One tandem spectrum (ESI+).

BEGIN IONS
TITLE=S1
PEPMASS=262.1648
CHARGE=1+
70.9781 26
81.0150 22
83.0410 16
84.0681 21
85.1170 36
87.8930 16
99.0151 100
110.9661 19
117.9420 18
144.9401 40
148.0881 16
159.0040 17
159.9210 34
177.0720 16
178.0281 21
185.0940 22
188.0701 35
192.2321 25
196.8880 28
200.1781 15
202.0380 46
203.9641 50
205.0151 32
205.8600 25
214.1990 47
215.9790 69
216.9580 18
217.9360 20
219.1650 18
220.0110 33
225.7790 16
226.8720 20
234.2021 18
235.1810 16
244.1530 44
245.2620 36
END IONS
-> Best ion formula, uncertain: C12H24NO5+. Another ion of the same compound would help confirm this. Some main peaks are unassigned, so the spectrum may be mixed. Retention 59.1 min.

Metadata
Organism or sample type: Homo sapiens
MS platform: Orbitrap Eclipse
Run details: method: MS/MS in quadrupole linear ion trap; material: plasma (NIST SRM 1950 reference material)
Study: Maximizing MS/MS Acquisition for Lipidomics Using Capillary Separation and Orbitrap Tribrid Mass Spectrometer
